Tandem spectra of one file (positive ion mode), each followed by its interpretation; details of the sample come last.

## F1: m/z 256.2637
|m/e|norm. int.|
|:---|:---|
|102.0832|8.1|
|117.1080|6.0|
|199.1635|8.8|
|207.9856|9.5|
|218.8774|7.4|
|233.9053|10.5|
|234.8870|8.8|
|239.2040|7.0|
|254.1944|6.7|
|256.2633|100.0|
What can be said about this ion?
Ion formula probably C16H34NO+. A better scan would help confirm this. Retention time: 426 s.

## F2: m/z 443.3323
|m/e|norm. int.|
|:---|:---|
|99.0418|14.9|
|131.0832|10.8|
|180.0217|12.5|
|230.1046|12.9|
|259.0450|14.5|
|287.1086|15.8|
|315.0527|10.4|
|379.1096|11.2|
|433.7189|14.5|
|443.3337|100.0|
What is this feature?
Ion formula probably C23H48NaO6+. This ion alone may not settle the call. Retention time: 403 s.

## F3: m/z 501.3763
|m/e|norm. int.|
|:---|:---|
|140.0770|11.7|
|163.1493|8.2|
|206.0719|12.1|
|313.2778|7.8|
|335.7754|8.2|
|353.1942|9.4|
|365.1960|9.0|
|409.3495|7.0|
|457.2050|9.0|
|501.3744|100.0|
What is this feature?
Ion formula probably C26H54NaO7+. This ion alone may not settle the call. Retention time: 434 s.

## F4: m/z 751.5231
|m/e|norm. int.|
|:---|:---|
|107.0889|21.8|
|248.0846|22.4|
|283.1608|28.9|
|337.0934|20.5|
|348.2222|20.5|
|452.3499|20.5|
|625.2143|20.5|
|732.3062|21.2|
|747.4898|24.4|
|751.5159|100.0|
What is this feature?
Ion formula probably C37H76NaO13+. This ion alone may not settle the call. Some main peaks are unassigned, so the spectrum may be mixed. Retention time: 404 s.

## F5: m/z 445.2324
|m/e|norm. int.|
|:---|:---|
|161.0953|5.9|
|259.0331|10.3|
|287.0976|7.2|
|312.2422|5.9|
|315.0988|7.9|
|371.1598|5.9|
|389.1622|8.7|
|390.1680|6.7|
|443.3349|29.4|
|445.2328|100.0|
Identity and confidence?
Ion formula probably C20H39NaO7P+. A better scan would help confirm this. Retention time: 404 s.

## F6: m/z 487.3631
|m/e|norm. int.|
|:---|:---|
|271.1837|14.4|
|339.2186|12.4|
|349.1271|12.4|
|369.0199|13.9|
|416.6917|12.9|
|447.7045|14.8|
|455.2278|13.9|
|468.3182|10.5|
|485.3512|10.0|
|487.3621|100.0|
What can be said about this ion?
Ion formula probably C25H52NaO7+. This ion alone may not settle the call. Retention time: 401 s.

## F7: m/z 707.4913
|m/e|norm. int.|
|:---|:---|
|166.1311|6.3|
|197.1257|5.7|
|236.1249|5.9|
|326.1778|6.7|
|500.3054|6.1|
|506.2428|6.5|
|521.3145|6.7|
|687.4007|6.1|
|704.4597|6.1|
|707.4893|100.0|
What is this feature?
Ion formula probably C35H72NaO12+. This ion alone may not settle the call. Retention time: 409 s.

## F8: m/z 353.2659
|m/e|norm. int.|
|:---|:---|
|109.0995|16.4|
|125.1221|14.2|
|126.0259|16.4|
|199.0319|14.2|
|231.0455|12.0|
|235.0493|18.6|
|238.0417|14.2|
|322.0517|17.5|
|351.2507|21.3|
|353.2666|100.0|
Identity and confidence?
Ion formula probably C19H38NaO4+. This ion alone may not settle the call. Retention time: 433 s.

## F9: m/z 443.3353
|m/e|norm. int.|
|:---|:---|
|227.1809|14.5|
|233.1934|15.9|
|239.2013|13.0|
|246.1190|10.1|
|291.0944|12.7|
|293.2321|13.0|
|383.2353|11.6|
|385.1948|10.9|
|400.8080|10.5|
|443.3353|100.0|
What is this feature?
Ion formula probably C23H48NaO6+. This ion alone may not settle the call. Retention time: 399 s.

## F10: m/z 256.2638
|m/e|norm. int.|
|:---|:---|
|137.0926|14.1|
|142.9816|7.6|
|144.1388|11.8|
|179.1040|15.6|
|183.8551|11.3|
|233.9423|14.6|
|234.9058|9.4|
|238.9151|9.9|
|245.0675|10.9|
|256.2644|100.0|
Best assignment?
Ion formula probably C16H34NO+. A better scan would help confirm this. Retention time: 424 s.

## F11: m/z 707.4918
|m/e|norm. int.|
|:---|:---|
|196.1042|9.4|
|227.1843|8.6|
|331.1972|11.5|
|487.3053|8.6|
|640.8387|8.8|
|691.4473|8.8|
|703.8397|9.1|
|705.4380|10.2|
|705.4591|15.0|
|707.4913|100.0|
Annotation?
Ion formula probably C35H72NaO12+. This ion alone may not settle the call. Retention time: 410 s.

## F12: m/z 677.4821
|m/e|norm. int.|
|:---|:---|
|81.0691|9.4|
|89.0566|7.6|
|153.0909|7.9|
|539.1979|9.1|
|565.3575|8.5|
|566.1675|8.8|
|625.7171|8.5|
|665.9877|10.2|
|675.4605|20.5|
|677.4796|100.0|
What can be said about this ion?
The ion is C34H70NaO11+. This ion alone may not settle the call. Retention time: 436 s.

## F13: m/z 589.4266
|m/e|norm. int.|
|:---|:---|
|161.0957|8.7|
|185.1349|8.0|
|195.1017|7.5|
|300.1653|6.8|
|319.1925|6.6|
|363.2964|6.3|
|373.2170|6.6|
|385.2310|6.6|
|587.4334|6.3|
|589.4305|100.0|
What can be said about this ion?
The ion is C30H62NaO9+. This ion alone may not settle the call. Retention time: 438 s.

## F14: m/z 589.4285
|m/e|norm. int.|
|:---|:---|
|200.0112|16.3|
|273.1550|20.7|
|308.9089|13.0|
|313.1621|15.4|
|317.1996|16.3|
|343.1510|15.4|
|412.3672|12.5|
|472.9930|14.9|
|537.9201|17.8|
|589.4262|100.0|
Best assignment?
Ion formula probably C30H62NaO9+. This ion alone may not settle the call. Retention time: 437 s.

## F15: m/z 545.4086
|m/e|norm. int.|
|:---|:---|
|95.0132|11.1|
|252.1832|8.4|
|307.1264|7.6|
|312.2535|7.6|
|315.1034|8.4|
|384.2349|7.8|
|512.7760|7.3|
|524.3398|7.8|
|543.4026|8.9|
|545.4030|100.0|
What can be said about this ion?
Ion formula probably C28H58NaO8+. This ion alone may not settle the call. Retention time: 439 s.

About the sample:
Mass spectrometer: maXis
Run type: blank
Method: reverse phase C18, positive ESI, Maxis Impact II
Dataset: Lululemon clothes study
